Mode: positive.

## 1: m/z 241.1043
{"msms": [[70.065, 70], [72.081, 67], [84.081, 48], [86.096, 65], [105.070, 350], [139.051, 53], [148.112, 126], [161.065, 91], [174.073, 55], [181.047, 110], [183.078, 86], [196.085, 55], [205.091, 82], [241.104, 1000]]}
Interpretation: Small ions: 148.112 C10H14N+, 105.070 C8H9+, 86.096 C5H12N+, 72.081 C4H10N+, 70.065 C4H8N+. Elutes at 2.8 min.

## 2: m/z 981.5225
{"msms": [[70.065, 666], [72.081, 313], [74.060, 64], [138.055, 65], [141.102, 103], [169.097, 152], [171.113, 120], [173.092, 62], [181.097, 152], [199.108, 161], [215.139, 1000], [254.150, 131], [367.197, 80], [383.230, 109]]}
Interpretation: Ion formula probably C44H73N10O15+. Elutes at 2.9 min.

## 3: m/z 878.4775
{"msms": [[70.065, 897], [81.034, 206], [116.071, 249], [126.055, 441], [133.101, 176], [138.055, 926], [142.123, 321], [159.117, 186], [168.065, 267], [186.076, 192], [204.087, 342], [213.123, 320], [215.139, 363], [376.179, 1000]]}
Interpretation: Small ions: 168.065 C8H10NO3+, 142.123 C8H16NO+, 138.055 C7H8NO2+, 126.055 C6H8NO2+, 70.065 C4H8N+. Elutes at 2.9 min.

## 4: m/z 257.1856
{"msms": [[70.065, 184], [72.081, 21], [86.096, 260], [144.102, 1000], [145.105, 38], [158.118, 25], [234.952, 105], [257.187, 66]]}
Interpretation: Ion C13H25N2O3+, likely [M+H]+ of C13H24N2O3; structure open. Class: Carboxylic acids and derivatives. Elutes at 2.9 min.

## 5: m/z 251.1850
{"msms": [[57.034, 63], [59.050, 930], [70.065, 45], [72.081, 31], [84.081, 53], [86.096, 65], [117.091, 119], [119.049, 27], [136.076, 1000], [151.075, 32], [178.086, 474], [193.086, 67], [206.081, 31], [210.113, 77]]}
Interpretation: Ion formula C12H27O5+; adduct and structure open. A better scan would help confirm this. Much of the strong signal is not assigned to this ion. Elutes at 2.9 min.

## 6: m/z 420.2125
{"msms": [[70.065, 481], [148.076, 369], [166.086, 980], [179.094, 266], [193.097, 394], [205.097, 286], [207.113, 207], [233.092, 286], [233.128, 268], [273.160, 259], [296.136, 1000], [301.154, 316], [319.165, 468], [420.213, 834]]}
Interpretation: Ion formula probably C21H30N3O6+. A better scan would help confirm this. Elutes at 3.0 min.

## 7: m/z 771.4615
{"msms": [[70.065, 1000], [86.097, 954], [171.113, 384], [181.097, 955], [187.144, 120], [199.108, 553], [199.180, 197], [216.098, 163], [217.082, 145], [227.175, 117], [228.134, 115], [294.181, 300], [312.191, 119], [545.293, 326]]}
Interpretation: Small ions: 171.113 C8H15N2O2+, 86.097 C5H12N+, 70.065 C4H8N+. Elutes at 3.0 min.

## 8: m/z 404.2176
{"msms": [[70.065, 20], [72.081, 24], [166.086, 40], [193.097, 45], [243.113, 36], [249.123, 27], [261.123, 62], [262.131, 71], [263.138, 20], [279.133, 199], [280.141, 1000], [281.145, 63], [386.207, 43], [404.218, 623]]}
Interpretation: Candidate ion formulas, none certain: C21H30N3O5+, score 0.88. Top candidate: [M+H]+ of C21H29N3O5. Elutes at 3.1 min.

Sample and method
Species: Homo sapiens
Mass spectrometer: Q Exactive
Study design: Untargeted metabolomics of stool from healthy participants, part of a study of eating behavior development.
Method: C18 RP-UHPLC, Q Exactive, positive mode
Extract: ethanol-water (9:1)
Clinical group: healthy
Material: stool
Study: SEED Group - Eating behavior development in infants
